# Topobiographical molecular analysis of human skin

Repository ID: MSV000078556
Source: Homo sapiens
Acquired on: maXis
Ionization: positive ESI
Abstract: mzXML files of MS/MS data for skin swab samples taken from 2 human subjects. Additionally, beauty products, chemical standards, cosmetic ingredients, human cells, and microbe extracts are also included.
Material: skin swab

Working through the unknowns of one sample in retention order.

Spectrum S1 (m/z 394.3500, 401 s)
111.116: 11 "C8H15+"; 133.084: 38; 159.113: 11; 177.088: 19; 177.111: 19; 195.121: 84 "C8H19O5+"; 196.126: 19; 199.129: 9; 377.323: 100 "C21H45O5+ (NH3 lost)"; 378.332: 26
ID: Likely formula C21H44O5 ([M+NH4]+, ion C21H48NO5+). Likely class: Organooxygen compounds. A better scan would help confirm this. (p = 0.88).
Chance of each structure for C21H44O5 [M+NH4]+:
  2-[2-[2-(2-tridecoxyethoxy)ethoxy]ethoxy]ethanol, CCCCCCCCCCCCCOCCOCCOCCOCCO (0.19)
  2-[2-[2-[2-(11-methyldodecoxy)ethoxy]ethoxy]ethoxy]ethanol, CC(C)CCCCCCCCCCOCCOCCOCCOCCO (0.08)
  CCCCCCCCCC(C)CCOCCOCCOCCOCCO (in silico) (0.03)
  none of these (0.70)

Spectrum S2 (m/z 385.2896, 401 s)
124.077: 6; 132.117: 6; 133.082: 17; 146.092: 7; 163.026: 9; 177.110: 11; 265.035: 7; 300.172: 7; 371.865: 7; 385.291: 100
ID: Best ion formula, uncertain: C20H42NaO5+. This ion alone may not settle the call.

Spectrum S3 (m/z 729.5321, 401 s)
133.084: 32 "C6H13O3+"; 177.112: 30 "C8H17O4+"; 183.209: 15 "C13H27+"; 221.136: 22 "C10H21O5+"; 265.163: 10 "C12H25O6+"; 271.265: 11; 309.192: 10 "C14H29O7+"; 315.284: 21 "C19H39O3+"; 547.332: 19 "C24H51O13+"; 729.538: 100 "C37H77O13+ precursor"
ID: Likely formula C37H76O13 ([M+H]+, ion C37H77O13+). Likely class: Organooxygen compounds. A better scan would help confirm this. (p = 0.74).
Chance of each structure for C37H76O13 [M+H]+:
  CCCCCCCCCCCCCOCCOCCOCCOCCOCCOCCOCCOCCOCCOCCOCCOCCO (0.15)
  none of these (0.85)
